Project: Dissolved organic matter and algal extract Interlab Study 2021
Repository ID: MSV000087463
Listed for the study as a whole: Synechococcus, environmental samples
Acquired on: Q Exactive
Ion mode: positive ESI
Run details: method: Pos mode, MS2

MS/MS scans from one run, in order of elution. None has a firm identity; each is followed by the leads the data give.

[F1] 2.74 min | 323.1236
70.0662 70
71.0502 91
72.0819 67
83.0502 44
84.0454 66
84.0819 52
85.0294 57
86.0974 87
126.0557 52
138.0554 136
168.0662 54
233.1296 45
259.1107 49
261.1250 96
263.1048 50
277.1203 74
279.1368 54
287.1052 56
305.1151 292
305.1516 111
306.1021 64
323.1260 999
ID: Tentative composition C15H19N2O6+.
Peak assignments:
- 323.1260 = C15H19N2O6+ precursor
- 305.1151 = C15H17N2O5+
- 287.1052 = C15H15N2O4+
- 277.1203 = C14H17N2O4+
- 263.1048 = C13H15N2O4+
- 261.1250 = C14H17N2O3+
- 233.1296 = C13H17N2O2+
- 168.0662 = C8H10NO3+
- 138.0554 = C7H8NO2+
- 126.0557 = C6H8NO2+
- 86.0974 = C5H12N+
- 85.0294 = C4H5O2+
- 84.0819 = C5H10N+
- 84.0454 = C4H6NO+
- 83.0502 = C5H7O+
- 72.0819 = C4H10N+
- 71.0502 = C4H7O+
- 70.0662 = C4H8N+
Possible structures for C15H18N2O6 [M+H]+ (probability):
- Dietziamide B, CC=C1NC(=O)C(C(C2=C(O)C(=CC)NC2=O)C(O)CO)=C1O: 0.09
- O=C(O)C1=NC(C(=O)O)CC(C=CN2CCCCC2C(=O)O)=C1 (in silico): 0.05
- something else: 0.86

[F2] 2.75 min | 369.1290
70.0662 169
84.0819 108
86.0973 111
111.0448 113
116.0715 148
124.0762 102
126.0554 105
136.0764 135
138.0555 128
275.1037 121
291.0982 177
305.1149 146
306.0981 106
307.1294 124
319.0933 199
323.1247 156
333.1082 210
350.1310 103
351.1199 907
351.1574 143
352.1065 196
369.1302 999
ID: C16H21N2O8+; most likely C16H20N2O8 as [M+H]+. No structure assigned.

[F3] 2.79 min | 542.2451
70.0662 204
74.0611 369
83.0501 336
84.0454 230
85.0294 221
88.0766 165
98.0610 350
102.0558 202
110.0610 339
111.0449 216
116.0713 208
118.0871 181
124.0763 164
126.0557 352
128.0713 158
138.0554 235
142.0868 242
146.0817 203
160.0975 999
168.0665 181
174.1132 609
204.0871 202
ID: Fragments with one fitting formula: 174.1132 C8H16NO3+, 168.0665 C8H10NO3+, 160.0975 C7H14NO3+, 146.0817 C6H12NO3+, 142.0868 C7H12NO2+, 138.0554 C7H8NO2+, 128.0713 C6H10NO2+, 126.0557 C6H8NO2+, 124.0763 C7H10NO+, 118.0871 C5H12NO2+, 116.0713 C5H10NO2+, 111.0449 C6H7O2+, 110.0610 C6H8NO+, 102.0558 C4H8NO2+, 98.0610 C5H8NO+, 88.0766 C4H10NO+, 85.0294 C4H5O2+, 84.0454 C4H6NO+, 83.0501 C5H7O+. Often a marker: 84.0454 (glutamate or glutamine fragment); isomers are possible. No confident formula. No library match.

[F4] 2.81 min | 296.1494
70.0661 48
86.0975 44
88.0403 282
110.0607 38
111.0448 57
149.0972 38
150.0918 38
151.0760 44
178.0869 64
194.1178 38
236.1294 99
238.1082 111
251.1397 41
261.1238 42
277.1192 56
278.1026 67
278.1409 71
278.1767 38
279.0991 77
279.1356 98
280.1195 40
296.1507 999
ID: Tentative composition C15H22NO5+.
Peak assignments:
- 296.1507 = C15H22NO5+ precursor
- 280.1195 = C14H18NO5+
- 278.1409 = C15H20NO4+
- 238.1082 = C12H16NO4+
- 236.1294 = C13H18NO3+
- 178.0869 = C10H12NO2+
- 151.0760 = C9H11O2+
- 150.0918 = C9H12NO+
- 149.0972 = C10H13O+
- 111.0448 = C6H7O2+
- 110.0607 = C6H8NO+
- 88.0403 = C3H6NO2+
- 86.0975 = C5H12N+
- 70.0661 = C4H8N+

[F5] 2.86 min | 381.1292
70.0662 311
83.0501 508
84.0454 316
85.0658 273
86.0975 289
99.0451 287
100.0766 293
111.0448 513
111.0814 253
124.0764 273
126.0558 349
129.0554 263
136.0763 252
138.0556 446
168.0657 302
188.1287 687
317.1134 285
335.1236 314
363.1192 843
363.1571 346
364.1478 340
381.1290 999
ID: Fragments with one fitting formula: 138.0556 C7H8NO2+, 136.0763 C8H10NO+, 129.0554 C6H9O3+, 126.0558 C6H8NO2+, 124.0764 C7H10NO+, 111.0814 C7H11O+, 111.0448 C6H7O2+, 100.0766 C5H10NO+, 99.0451 C5H7O2+, 86.0975 C5H12N+, 85.0658 C5H9O+, 84.0454 C4H6NO+, 83.0501 C5H7O+. Often a marker: 136.0763 (tyrosine immonium), 86.0975 (leucine or isoleucine immonium), 84.0454 (glutamate or glutamine fragment); isomers are possible. No confident formula. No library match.

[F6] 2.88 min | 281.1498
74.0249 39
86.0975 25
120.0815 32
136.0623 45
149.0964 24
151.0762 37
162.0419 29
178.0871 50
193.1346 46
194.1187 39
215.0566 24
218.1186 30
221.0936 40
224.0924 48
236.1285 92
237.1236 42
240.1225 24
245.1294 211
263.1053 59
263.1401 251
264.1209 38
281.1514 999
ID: C14H21N2O4+; most likely C14H20N2O4 as [M+H]+. No structure assigned.
Peak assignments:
- 281.1514 = C14H21N2O4+ precursor
- 263.1401 = C14H19N2O3+
- 245.1294 = C14H17N2O2+
- 224.0924 = C11H14NO4+
- 221.0936 = C11H13N2O3+
- 218.1186 = C13H16NO2+
- 194.1187 = C11H16NO2+
- 193.1346 = C11H17N2O+
- 178.0871 = C10H12NO2+
- 151.0762 = C9H11O2+
- 149.0964 = C10H13O+
- 136.0623 = C4H10NO4+
- 120.0815 = C8H10N+
- 86.0975 = C5H12N+
- 74.0249 = C2H4NO2+

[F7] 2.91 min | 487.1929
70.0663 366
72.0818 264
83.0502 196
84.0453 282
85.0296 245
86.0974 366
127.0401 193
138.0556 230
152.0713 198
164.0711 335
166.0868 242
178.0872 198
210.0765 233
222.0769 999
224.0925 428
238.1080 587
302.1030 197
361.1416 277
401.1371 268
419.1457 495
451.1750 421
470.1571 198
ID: Losses from the precursor: 2 H2O to 451.1750. Fragments with one fitting formula: 152.0713 C8H10NO2+, 138.0556 C7H8NO2+, 127.0401 C6H7O3+, 86.0974 C5H12N+, 84.0453 C4H6NO+. Often a marker: 86.0974 (leucine or isoleucine immonium), 84.0453 (glutamate or glutamine fragment); isomers are possible. No confident formula. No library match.

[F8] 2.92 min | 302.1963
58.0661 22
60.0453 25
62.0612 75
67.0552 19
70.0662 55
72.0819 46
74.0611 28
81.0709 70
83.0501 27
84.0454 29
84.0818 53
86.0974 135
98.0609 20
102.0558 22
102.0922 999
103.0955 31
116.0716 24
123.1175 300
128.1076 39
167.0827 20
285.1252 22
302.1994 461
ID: [M+H]+ of C15H27NO5; best candidate, uncertain: CC1(C)CC(OC(=O)CCC(=O)O)CC(C)(C)N1CCO.
Peak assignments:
- 302.1994 = C15H28NO5+ precursor
- 123.1175 = C9H15+
- 102.0922 = C5H12NO+
- 86.0974 = C5H12N+
- 84.0818 = C5H10N+
- 81.0709 = C6H9+
- 72.0819 = C4H10N+
- 70.0662 = C4H8N+
- 62.0612 = C2H8NO+
Possible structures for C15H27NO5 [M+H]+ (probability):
- CC1(C)CC(OC(=O)CCC(=O)O)CC(C)(C)N1CCO: 0.61
- CC1(C)CC(O)CC(C)(C)N1CCOC(=O)CCC(=O)O: 0.05
- CCON1C(C)(C)CC(OC(=O)CCC(=O)O)CC1(C)C: 0.04
- CC(O)N1C(C)(C)CC(OC(=O)CCC(=O)O)CC1(C)C: 0.03
- something else: 0.27
